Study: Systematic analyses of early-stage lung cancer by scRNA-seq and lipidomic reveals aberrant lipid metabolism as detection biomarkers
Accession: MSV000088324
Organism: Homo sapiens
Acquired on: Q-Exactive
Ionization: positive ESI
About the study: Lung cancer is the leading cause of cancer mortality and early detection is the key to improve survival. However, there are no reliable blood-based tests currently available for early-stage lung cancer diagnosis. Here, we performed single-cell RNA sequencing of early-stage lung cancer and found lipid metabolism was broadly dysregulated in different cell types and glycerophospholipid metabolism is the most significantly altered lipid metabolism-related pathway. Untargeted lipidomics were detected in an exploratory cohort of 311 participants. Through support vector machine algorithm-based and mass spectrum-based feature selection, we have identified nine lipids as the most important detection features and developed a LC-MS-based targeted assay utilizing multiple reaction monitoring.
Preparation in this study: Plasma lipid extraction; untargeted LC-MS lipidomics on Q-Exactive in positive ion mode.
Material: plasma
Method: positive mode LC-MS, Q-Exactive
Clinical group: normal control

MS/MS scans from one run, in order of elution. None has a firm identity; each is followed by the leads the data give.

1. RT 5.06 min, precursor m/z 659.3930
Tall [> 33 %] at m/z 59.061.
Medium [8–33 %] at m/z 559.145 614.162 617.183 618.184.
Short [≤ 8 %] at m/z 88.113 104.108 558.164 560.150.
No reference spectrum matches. Formula: undetermined. By mass alone: 104.108 C5H14NO+, 59.061 C2H7N2+.

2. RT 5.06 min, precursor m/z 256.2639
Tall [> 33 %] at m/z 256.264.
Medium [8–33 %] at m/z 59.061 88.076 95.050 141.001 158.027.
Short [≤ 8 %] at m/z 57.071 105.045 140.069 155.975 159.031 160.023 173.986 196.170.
Ion C16H34NO+, likely [M+H]+ of C16H33NO; structure open.

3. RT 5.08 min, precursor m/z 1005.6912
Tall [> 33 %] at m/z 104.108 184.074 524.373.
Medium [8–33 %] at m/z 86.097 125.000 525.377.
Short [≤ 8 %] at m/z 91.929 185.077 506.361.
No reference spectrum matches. Formula: undetermined. By mass alone: 104.108 C5H14NO+, 86.097 C5H12N+.

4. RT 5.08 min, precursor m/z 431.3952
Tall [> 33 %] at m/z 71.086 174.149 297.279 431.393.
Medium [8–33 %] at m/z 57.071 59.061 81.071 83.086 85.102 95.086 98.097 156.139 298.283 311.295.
Ion formula probably C25H52NO4+. The selected precursor is its M+1 isotope peak. (p = 0.56)

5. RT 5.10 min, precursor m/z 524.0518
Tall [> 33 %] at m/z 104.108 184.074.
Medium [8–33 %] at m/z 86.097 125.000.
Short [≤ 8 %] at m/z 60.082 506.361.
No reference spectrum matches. Formula candidates: C20H24BrNNaO9+ (score 0.12, explains 89%). By mass alone: 104.108 C5H14NO+, 86.097 C5H12N+, 60.082 C3H10N+.

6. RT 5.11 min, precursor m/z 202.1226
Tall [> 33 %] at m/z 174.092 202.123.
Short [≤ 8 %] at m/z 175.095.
Tentatively 6-ethoxy-2,4-dimethylquinoline, CCOc1ccc2nc(C)cc(C)c2c1 (C13H15NO, [M+H]+). Likely class: Quinolines and derivatives. (p = 0.67).
Peaks: 174.092 = C11H12NO+; 202.123 = precursor
Candidates for C13H15NO [M+H]+, with the chance of each: 6-ethoxy-2,4-dimethylquinoline, CCOc1ccc2nc(C)cc(C)c2c1: 0.67; other: 0.33

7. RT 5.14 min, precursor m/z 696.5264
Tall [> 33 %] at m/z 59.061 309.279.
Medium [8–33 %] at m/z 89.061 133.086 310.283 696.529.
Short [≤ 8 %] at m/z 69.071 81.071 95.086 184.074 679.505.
Tentatively CCCCCCCCC=CCCCCCCCC(=O)OCCOCCOCCOCCOCCOCCOCCOCCOCCO or a related isomer (C36H70O11, [M+NH4]+). (p = 0.62).
Peaks: 69.071 = C5H9+; 81.071 = C6H9+; 89.061 = C4H9O2+; 95.086 = C7H11+; 133.086 = C6H13O3+; 309.279 = C20H37O2+; 679.505 = C36H71O11+; 696.529 = precursor
Candidates for C36H70O11 [M+NH4]+, with the chance of each: CCCCCCCCC=CCCCCCCCC(=O)OCCOCCOCCOCCOCCOCCOCCOCCOCCO: 0.62; other: 0.38

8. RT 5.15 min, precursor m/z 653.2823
Tall [> 33 %] at m/z 59.061 99.027 147.117 329.098 541.159 597.223 653.281.
Medium [8–33 %] at m/z 57.071 88.113 104.108 184.074 353.002 409.065 637.305.
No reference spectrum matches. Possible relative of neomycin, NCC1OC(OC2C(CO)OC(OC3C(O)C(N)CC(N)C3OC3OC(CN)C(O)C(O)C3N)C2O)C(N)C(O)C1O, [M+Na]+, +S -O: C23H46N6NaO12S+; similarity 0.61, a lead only. Formula: undetermined. Neutral losses: C4H8 to 597.223. By mass alone: 147.117 C11H15+, 104.108 C5H14NO+, 88.113 C5H14N+, 59.061 C2H7N2+, 57.071 C4H9+.

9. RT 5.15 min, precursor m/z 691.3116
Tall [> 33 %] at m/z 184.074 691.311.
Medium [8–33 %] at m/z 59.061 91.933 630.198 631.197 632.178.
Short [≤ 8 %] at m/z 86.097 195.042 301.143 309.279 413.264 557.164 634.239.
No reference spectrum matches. Formula: undetermined. By mass alone: 86.097 C5H12N+, 59.061 C2H7N2+.

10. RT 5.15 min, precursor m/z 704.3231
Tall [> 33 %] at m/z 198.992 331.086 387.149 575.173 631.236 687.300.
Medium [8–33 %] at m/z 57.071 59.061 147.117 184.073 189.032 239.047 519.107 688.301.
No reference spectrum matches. Formula: undetermined. Neutral losses: NH3 to 687.300. By mass alone: 59.061 C2H7N2+, 57.071 C4H9+.

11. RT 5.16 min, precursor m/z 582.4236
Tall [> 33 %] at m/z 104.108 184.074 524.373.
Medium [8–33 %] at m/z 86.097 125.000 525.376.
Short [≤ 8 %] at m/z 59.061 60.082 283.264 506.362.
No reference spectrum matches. Formula: undetermined. By mass alone: 104.108 C5H14NO+, 86.097 C5H12N+, 60.082 C3H10N+.

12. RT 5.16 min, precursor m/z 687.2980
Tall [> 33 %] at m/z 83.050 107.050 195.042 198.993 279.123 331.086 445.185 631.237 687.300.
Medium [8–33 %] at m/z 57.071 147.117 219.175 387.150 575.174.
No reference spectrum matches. Formula: undetermined. Neutral losses: C4H8 to 631.237. By mass alone: 147.117 C11H15+, 57.071 C4H9+.

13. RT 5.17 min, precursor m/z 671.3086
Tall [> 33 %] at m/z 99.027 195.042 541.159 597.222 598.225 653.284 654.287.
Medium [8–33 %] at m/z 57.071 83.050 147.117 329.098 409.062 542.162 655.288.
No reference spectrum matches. Formula: undetermined. Neutral losses: NH3 to 654.287. By mass alone: 147.117 C11H15+, 57.071 C4H9+.

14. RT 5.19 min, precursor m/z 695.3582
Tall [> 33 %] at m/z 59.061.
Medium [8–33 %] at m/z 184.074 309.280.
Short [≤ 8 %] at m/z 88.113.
Ion formula probably C35H57N2O8P2+. This ion alone may not settle the call. (p = 0.69).
Peaks: 59.061 = C2H7N2+; 88.113 = C5H14N+; 309.280 = C20H37O2+

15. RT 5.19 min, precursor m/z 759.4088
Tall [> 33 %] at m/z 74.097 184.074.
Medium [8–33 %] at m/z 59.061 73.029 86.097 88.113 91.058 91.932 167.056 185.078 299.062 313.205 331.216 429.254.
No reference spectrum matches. Formula: undetermined. By mass alone: 88.113 C5H14N+, 86.097 C5H12N+, 74.097 C4H12N+, 73.029 C3H5O2+, 59.061 C2H7N2+.

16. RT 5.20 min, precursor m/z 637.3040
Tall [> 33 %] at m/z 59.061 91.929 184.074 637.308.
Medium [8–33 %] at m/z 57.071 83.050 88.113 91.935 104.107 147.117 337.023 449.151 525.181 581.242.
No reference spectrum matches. Formula: undetermined. Neutral losses: C4H8 to 581.242. By mass alone: 147.117 C11H15+, 104.107 C5H14NO+, 88.113 C5H14N+, 59.061 C2H7N2+, 57.071 C4H9+.

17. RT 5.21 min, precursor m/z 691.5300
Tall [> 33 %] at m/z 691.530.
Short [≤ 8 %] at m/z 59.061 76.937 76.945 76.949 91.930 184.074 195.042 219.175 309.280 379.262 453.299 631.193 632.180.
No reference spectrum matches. Formula: undetermined. By mass alone: 59.061 C2H7N2+.

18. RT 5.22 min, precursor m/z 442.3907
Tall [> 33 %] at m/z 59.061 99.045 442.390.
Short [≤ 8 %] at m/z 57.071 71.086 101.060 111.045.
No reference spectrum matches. Formula: undetermined. By mass alone: 71.086 C5H11+, 59.061 C2H7N2+, 57.071 C4H9+.

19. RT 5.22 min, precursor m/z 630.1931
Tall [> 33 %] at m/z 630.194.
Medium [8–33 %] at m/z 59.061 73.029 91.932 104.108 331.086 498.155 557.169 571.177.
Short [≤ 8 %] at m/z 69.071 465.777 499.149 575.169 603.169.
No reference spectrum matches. Formula: undetermined. Neutral losses: C5H8O4 to 498.155. By mass alone: 104.108 C5H14NO+, 73.029 C3H5O2+, 69.071 C5H9+, 59.061 C2H7N2+.

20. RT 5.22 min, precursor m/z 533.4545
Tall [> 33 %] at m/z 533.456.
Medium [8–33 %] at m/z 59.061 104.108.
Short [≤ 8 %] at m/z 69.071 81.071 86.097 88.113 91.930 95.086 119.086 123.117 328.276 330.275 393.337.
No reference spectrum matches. Formula: undetermined. By mass alone: 123.117 C9H15+, 119.086 C9H11+, 104.108 C5H14NO+, 95.086 C7H11+, 88.113 C5H14N+, 86.097 C5H12N+, 81.071 C6H9+, 69.071 C5H9+, 59.061 C2H7N2+.

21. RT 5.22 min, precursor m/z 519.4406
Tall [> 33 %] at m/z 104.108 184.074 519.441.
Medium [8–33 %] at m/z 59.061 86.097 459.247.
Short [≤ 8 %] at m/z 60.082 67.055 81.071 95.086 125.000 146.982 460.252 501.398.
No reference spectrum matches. Formula: undetermined. By mass alone: 104.108 C5H14NO+, 95.086 C7H11+, 86.097 C5H12N+, 81.071 C6H9+, 67.055 C5H7+, 60.082 C3H10N+, 59.061 C2H7N2+.

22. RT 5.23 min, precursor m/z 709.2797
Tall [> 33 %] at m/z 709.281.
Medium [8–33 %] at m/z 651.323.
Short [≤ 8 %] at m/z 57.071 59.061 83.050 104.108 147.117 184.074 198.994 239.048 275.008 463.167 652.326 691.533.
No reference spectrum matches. Formula: undetermined. By mass alone: 147.117 C11H15+, 104.108 C5H14NO+, 59.061 C2H7N2+, 57.071 C4H9+.

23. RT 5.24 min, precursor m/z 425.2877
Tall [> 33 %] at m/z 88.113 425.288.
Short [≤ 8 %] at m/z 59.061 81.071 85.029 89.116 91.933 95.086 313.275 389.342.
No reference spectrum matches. Formula: undetermined. By mass alone: 88.113 C5H14N+, 59.061 C2H7N2+.

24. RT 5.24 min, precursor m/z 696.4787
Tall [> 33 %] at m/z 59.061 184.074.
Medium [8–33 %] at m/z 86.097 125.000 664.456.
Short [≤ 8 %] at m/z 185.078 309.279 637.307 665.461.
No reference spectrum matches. Formula: undetermined. Neutral losses: CH4O to 664.456. By mass alone: 86.097 C5H12N+, 59.061 C2H7N2+.

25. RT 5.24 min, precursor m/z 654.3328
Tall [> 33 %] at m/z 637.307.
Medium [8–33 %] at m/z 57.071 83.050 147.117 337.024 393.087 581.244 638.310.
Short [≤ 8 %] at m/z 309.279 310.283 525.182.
Tentatively CC(C)(C)c1ccc(OP2(=O)OCC3(CO2)COP(=O)(Oc2ccc(C(C)(C)C)cc2C(C)(C)C)OC3)c(C(C)(C)C)c1 (C33H50O8P2, [M+NH4]+). (p = 0.61).
Peaks: 57.071 = C4H9+; 83.050 = C5H7O+; 147.117 = C11H15+; 309.279 = C20H37O2+; 393.087 = C15H23O8P2+; 525.182 = C25H35O8P2+; 581.244 = C29H43O8P2+; 637.307 = C33H51O8P2+
Candidates for C33H50O8P2 [M+NH4]+, with the chance of each: CC(C)(C)c1ccc(OP2(=O)OCC3(CO2)COP(=O)(Oc2ccc(C(C)(C)C)cc2C(C)(C)C)OC3)c(C(C)(C)C)c1: 0.61; other: 0.39

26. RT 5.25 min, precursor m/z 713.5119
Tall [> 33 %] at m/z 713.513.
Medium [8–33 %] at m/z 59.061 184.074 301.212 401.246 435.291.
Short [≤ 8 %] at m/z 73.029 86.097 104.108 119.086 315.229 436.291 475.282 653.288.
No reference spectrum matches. Formula: undetermined. By mass alone: 119.086 C9H11+, 104.108 C5H14NO+, 86.097 C5H12N+, 73.029 C3H5O2+, 59.061 C2H7N2+.

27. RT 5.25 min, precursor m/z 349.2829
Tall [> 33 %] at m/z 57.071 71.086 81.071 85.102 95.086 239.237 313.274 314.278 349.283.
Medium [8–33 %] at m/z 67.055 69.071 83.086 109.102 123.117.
Ion C19H38N2NaO2+, likely [M+Na]+ of C19H38N2O2; structure open. This ion alone may not settle the call. (p = 0.79).
Peaks: 57.071 = C4H9+; 67.055 = C5H7+; 69.071 = C5H9+; 71.086 = C5H11+; 81.071 = C6H9+; 83.086 = C6H11+; 85.102 = C6H13+; 95.086 = C7H11+; 109.102 = C8H13+; 123.117 = C9H15+; 239.237 = C16H31O+; 349.283 = precursor

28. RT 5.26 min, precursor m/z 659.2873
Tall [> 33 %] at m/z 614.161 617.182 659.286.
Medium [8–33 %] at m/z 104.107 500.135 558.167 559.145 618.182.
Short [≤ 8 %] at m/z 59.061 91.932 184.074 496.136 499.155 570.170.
Ion formula probably C33H50NaO8P2+. This ion alone may not settle the call. Some main peaks are unassigned, so the spectrum may be mixed.

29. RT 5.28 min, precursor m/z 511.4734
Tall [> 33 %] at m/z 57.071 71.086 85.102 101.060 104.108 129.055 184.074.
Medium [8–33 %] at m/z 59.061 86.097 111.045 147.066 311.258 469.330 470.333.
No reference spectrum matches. Formula: undetermined. By mass alone: 104.108 C5H14NO+, 86.097 C5H12N+, 85.102 C6H13+, 71.086 C5H11+, 59.061 C2H7N2+, 57.071 C4H9+.
